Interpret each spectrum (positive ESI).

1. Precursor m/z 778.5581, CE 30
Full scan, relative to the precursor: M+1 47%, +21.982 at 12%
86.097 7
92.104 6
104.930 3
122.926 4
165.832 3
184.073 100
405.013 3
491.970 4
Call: Tentatively the lipid PS 35:0 (C41H80NO10P, [M+H]+). (p = 0.53). RT 117 s.
Annotated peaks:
- 184.073 = C5H15NO4P+
- 86.097 = C5H12N+

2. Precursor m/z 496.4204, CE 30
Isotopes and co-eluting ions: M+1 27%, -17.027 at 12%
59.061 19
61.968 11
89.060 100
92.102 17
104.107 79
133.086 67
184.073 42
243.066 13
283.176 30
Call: Small ions: 104.107 C5H14NO+, 89.060 C4H9O2+. Often a marker: 104.107 (choline), 89.060 (polyethylene glycol unit); isomers are possible. Formula: undetermined. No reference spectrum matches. RT 118 s.

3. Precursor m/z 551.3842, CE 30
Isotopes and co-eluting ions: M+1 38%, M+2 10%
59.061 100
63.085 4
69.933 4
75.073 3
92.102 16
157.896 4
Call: Ion formula probably C34H51N2O4+. (p = 0.62). RT 118 s.
Annotated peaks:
- 59.061 = C2H7N2+
Chance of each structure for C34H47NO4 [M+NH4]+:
- Celivarone, CCCCc1oc2ccc(C(=O)OC(C)C)cc2c1C(=O)c1ccc(CCCN(CCCC)CCCC)cc1 (15%)
- none of these (85%)

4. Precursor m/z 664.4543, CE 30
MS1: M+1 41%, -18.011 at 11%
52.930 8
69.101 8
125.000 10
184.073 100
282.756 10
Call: Ion formula probably C34H67NO9P+. Class: Glycerophospholipids. (p = 0.84). RT 119 s.
Annotated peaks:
- 184.073 = C5H15NO4P+
- 125.000 = C2H6O4P+

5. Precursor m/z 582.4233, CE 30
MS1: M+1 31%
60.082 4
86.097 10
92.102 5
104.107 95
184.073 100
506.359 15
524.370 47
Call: Small ions: 104.107 C5H14NO+, 86.097 C5H12N+. Often a marker: 104.107 (choline); isomers are possible. Formula: undetermined. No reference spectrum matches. RT 120 s.

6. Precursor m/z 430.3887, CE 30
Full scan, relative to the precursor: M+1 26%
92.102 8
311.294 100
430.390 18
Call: Ion formula probably C25H52NO4+. RT 120 s.

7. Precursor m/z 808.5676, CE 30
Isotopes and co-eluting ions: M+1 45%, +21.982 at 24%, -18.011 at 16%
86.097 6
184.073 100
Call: Tentatively CCCCCCCCCCCCCCCC(=O)OCC(COP(=O)([O-])OCC[N+](C)(C)C)OC(=O)CCCCCCCC1OOC(CCCCCCCC)O1 or a related isomer (C42H82NO11P, [M+H]+). Class: Glycerophospholipids. (p = 0.52). RT 120 s.
Annotated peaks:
- 184.073 = C5H15NO4P+
- 86.097 = C5H12N+

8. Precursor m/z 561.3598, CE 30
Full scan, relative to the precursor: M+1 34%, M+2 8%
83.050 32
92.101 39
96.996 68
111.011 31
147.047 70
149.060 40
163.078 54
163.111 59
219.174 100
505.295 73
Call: Small ions: 83.050 C5H7O+. Formula: undetermined. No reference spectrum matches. RT 121 s.

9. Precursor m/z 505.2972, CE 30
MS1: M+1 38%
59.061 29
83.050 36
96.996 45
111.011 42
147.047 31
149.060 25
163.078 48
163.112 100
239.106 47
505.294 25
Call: Small ions: 83.050 C5H7O+. Formula: undetermined. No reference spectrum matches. RT 121 s.

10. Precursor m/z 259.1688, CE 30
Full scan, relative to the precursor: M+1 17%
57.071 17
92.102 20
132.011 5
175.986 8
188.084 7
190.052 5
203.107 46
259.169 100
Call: The ion is C17H23O2+. A better scan would help confirm this. (p = 0.97). RT 121 s.
Annotated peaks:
- 259.169 = C17H23O2+ (precursor)
- 203.107 = C13H15O2+ (C4H8 lost)
- 188.084 = C12H12O2+•
- 57.071 = C4H9+

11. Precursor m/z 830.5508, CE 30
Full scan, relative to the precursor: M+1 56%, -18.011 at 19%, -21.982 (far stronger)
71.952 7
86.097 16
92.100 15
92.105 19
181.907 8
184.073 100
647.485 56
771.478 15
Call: Ion formula probably C42H82NNaO11P+. Class: Glycerophospholipids. This ion alone may not settle the call. (p = 0.86). RT 121 s.
Annotated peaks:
- 771.478 = C39H73NaO11P+ (C3H9N lost)
- 86.097 = C5H12N+

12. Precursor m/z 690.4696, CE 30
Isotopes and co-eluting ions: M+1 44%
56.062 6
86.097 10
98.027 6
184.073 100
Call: Tentatively the lipid PS 30:0 (C36H70NO10P, [M+H-H2O]+). (p = 0.53). RT 122 s.
Annotated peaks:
- 184.073 = C5H15NO4P+
- 86.097 = C5H12N+

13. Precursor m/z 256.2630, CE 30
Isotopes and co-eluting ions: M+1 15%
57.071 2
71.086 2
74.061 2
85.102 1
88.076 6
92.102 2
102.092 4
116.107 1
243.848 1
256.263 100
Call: Tentatively Palmitamide, CCCCCCCCCCCCCCCC(N)=O or a related isomer (C16H33NO, [M+H]+). Class: Fatty Acyls. (p = 0.54). RT 122 s.
Annotated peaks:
- 256.263 = C16H34NO+ (precursor)
- 116.107 = C6H14NO+ (C10H20 lost)
- 102.092 = C5H12NO+ (C11H22 lost)
- 88.076 = C4H10NO+ (C12H24 lost)
- 85.102 = C6H13+ (C10H21NO lost)
- 74.061 = C3H8NO+ (C13H26 lost)
- 71.086 = C5H11+ (C11H23NO lost)
- 57.071 = C4H9+ (C12H25NO lost)
Chance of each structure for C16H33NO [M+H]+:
- Palmitamide, CCCCCCCCCCCCCCCC(N)=O (54%)
- none of these (46%)

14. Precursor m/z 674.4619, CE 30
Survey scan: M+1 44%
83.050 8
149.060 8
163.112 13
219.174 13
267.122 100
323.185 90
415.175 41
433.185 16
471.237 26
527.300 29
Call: The ion is C39H64NO8+. RT 122 s.

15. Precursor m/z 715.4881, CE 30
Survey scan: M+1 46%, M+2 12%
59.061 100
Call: The ion is C41H67N2O8+. This ion alone may not settle the call. (p = 0.92). RT 122 s.
Annotated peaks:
- 59.061 = C2H7N2+

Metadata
Organism: Homo sapiens
Mass spectrometer: Thermo Q Exactive Orbitrap
Method: lipidomics, positive mode
Material: cultured CD34+-derived reticulocytes
Extract: MeOH:MeCN:H2O (5:3:2)
Project: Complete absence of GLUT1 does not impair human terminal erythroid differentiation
